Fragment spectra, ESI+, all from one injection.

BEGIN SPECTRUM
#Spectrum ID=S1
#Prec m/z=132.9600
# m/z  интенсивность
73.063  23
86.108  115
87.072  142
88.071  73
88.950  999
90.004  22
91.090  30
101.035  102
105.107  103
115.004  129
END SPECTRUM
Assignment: Likely inorganic or metal-containing ion. This scan alone may not settle the call. Confidence 0.78. RT = 1.3 min

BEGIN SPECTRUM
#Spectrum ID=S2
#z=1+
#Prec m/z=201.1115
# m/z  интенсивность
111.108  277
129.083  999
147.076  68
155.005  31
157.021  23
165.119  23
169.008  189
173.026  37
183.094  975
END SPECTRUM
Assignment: Best ion formula, uncertain: C10H17O4+. This scan alone may not settle the call. Much of the strong signal is not assigned to this ion. RT = 1.3 min

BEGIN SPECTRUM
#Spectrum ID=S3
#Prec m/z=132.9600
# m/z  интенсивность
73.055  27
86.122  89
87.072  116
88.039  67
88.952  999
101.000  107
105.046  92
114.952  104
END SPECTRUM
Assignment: Likely inorganic or metal-containing ion. This scan alone may not settle the call. Confidence 0.78. RT = 1.3 min

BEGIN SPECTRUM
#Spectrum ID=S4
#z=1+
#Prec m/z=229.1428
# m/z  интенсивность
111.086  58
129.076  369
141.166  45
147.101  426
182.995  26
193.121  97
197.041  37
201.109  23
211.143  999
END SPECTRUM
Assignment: Best ion formula, uncertain: C12H21O4+. This scan alone may not settle the call. Much of the strong signal is not assigned to this ion. RT = 1.3 min

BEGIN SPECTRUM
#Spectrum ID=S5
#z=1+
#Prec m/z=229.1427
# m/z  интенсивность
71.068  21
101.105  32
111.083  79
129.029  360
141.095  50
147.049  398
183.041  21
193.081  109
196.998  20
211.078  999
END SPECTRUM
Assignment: Best ion formula, uncertain: C12H21O4+. This scan alone may not settle the call. Much of the strong signal is not assigned to this ion. RT = 1.3 min

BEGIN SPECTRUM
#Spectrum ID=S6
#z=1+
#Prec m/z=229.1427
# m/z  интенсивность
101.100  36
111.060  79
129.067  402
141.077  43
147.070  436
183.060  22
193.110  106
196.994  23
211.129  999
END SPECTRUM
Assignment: Likely formula C12H20O4 ([M+H]+, ion C12H21O4+). RT = 1.3 min

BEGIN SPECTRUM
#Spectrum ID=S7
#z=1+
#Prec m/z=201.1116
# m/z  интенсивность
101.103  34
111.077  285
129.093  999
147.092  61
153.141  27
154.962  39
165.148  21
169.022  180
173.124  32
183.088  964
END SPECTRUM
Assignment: Best ion formula, uncertain: C10H17O4+. This scan alone may not settle the call. Much of the strong signal is not assigned to this ion. RT = 1.4 min

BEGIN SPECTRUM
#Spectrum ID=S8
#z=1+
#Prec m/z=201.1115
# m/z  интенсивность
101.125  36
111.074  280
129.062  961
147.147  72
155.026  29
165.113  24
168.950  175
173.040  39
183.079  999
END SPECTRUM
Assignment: Best ion formula, uncertain: C10H17O4+. This scan alone may not settle the call. Much of the strong signal is not assigned to this ion. RT = 1.3 min

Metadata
MS platform: LTQ Orbitrap Velos (Thermo Scientific)
Study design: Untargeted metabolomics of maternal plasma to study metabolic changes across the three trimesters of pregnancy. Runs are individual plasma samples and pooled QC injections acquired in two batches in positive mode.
Run type: pooled QC
Dataset: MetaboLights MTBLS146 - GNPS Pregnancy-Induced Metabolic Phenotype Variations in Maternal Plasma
